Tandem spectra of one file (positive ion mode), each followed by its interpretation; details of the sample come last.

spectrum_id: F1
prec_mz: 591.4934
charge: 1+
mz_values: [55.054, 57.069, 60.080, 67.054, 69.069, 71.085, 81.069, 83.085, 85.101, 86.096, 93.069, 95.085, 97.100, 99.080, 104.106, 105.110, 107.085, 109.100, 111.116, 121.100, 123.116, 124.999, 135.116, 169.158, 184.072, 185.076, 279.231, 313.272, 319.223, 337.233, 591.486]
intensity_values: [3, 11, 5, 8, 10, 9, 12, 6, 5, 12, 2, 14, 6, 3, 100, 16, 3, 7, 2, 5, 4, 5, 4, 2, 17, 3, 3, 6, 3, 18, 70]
Small ions: 109.100 C8H13+, 104.106 C5H14NO+, 97.100 C7H13+, 95.085 C7H11+, 86.096 C5H12N+, 85.101 C6H13+, 83.085 C6H11+, 81.069 C6H9+, 71.085 C5H11+, 69.069 C5H9+, 67.054 C5H7+, 57.069 C4H9+. Commonly read as 104.106 (choline), though other structures fit. Retention time: 14.9 min.

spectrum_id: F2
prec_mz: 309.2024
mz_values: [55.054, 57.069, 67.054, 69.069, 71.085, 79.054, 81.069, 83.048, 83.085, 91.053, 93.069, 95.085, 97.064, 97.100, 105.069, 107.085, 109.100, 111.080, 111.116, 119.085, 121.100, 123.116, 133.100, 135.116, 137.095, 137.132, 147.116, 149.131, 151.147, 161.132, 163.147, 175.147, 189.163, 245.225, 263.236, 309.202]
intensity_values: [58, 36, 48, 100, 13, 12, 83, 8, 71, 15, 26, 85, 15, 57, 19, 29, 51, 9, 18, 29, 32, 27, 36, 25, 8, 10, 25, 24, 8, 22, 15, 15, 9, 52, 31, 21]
Ion C16H30NaO4+, likely [M+Na]+ of C16H30O4; structure open. Confidence 0.73. Retention time: 15.0 min.
Fragment ions: 309.202 = C16H30NaO4+ (precursor); 189.163 = C14H21+; 175.147 = C13H19+; 163.147 = C12H19+; 161.132 = C12H17+; 151.147 = C11H19+; 149.131 = C11H17+; 147.116 = C11H15+; 137.132 = C10H17+; 137.095 = C9H13O+; 135.116 = C10H15+; 133.100 = C10H13+; 123.116 = C9H15+; 121.100 = C9H13+; 119.085 = C9H11+; 111.116 = C8H15+; 111.080 = C7H11O+; 109.100 = C8H13+; 107.085 = C8H11+; 105.069 = C8H9+; 97.100 = C7H13+; 97.064 = C6H9O+; 95.085 = C7H11+; 93.069 = C7H9+; 91.053 = C7H7+; 83.085 = C6H11+; 83.048 = C5H7O+; 81.069 = C6H9+; 79.054 = C6H7+; 71.085 = C5H11+; 69.069 = C5H9+; 67.054 = C5H7+; 57.069 = C4H9+; 55.054 = C4H7+

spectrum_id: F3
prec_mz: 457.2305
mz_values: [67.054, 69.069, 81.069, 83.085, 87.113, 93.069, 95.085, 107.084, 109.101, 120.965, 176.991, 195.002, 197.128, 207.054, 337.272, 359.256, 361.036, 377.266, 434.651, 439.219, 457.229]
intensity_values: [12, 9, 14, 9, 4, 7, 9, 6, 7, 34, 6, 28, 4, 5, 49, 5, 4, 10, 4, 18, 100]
Ion formula C21H39NaO7P+; adduct and structure open. Confidence 0.98. Retention time: 15.0 min.
Fragment ions: 457.229 = C21H39NaO7P+ (precursor); 439.219 = C21H37NaO6P+ (loss of H2O); 195.002 = C3H9NaO6P+; 176.991 = C3H7NaO5P+; 109.101 = C8H13+; 107.084 = C8H11+; 95.085 = C7H11+; 93.069 = C7H9+; 83.085 = C6H11+; 81.069 = C6H9+; 69.069 = C5H9+; 67.054 = C5H7+

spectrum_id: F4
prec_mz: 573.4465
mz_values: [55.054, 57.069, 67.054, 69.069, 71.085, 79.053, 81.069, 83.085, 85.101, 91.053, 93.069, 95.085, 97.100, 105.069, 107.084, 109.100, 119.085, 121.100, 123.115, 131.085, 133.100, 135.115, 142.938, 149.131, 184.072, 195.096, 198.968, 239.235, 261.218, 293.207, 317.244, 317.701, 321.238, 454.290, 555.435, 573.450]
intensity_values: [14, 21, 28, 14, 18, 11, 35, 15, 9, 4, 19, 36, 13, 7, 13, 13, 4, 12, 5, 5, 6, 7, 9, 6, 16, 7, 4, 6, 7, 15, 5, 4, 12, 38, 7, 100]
Mass differences fit H2O to 555.435. Small ions: 149.131 C11H17+, 135.115 C10H15+, 133.100 C10H13+, 123.115 C9H15+, 121.100 C9H13+, 119.085 C9H11+, 109.100 C8H13+, 107.084 C8H11+, 105.069 C8H9+, 97.100 C7H13+, 95.085 C7H11+, 93.069 C7H9+, 91.053 C7H7+, 85.101 C6H13+, 83.085 C6H11+, 81.069 C6H9+, 79.053 C6H7+, 71.085 C5H11+, 69.069 C5H9+, 67.054 C5H7+, 57.069 C4H9+, 55.054 C4H7+. Formula candidates: C31H61N2O7+, score 0.37. Retention time: 15.0 min.

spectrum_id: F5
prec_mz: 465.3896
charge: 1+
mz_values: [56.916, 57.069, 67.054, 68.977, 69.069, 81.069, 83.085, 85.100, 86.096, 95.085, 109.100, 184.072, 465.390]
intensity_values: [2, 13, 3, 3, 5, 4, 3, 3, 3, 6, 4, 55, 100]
Small ions: 109.100 C8H13+, 95.085 C7H11+, 86.096 C5H12N+, 83.085 C6H11+, 81.069 C6H9+, 69.069 C5H9+, 67.054 C5H7+, 57.069 C4H9+. Formula candidates: C27H54NaO4+, score 0.23. Retention time: 15.0 min.

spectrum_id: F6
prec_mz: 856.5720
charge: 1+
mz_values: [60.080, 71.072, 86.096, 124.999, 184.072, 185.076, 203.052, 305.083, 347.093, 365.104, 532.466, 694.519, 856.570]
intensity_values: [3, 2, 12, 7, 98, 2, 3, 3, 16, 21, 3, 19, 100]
Mass differences fit C6H10O5 to 694.519. Small ions: 86.096 C5H12N+. Retention time: 15.1 min.

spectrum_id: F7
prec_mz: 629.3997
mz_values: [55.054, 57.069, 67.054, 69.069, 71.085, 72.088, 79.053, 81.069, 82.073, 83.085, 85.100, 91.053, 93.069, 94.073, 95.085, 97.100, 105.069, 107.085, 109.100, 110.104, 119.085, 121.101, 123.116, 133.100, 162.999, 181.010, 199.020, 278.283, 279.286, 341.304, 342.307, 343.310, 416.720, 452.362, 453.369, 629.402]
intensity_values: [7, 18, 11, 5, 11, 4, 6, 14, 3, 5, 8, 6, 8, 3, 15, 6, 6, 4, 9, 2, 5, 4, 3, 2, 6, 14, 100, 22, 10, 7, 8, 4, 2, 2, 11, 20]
Ion C35H58NaO8+, likely [M+Na]+ of C35H58O8; structure open. Confidence 0.87. Retention time: 15.1 min.
Fragment ions: 629.402 = C35H58NaO8+ (precursor); 453.369 = C31H49O2+; 199.020 = C6H8NaO6+; 181.010 = C6H6NaO5+; 162.999 = C6H4NaO4+; 119.085 = C9H11+; 109.100 = C8H13+; 107.085 = C8H11+; 105.069 = C8H9+; 97.100 = C7H13+; 95.085 = C7H11+; 93.069 = C7H9+; 91.053 = C7H7+; 85.100 = C6H13+; 83.085 = C6H11+; 81.069 = C6H9+; 79.053 = C6H7+; 71.085 = C5H11+; 69.069 = C5H9+; 67.054 = C5H7+; 57.069 = C4H9+; 55.054 = C4H7+

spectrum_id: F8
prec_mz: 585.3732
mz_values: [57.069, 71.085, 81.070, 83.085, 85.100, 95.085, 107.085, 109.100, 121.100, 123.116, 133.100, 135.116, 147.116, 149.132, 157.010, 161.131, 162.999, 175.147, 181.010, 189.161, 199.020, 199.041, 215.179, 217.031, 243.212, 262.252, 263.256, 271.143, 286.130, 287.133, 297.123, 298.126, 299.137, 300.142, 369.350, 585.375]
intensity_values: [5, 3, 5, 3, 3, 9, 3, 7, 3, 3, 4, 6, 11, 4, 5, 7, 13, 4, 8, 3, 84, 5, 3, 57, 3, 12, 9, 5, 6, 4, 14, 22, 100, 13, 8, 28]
Tentative composition C33H54NaO7+. Confidence 0.55. Retention time: 15.1 min.
Fragment ions: 585.375 = C33H54NaO7+ (precursor); 369.350 = C27H45+; 217.031 = C6H10NaO7+; 199.020 = C6H8NaO6+; 181.010 = C6H6NaO5+; 175.147 = C13H19+; 162.999 = C6H4NaO4+; 161.131 = C12H17+; 157.010 = C4H6NaO5+; 147.116 = C11H15+; 135.116 = C10H15+; 133.100 = C10H13+; 109.100 = C8H13+; 95.085 = C7H11+; 81.070 = C6H9+; 57.069 = C4H9+

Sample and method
Species: Homo sapiens
Acquired on: Orbitrap Fusion Lumos
Method: C18 HSS T3, positive mode
Material: plasma (NIST SRM 1950)
Extract: cold ethanol protein precipitation
Study: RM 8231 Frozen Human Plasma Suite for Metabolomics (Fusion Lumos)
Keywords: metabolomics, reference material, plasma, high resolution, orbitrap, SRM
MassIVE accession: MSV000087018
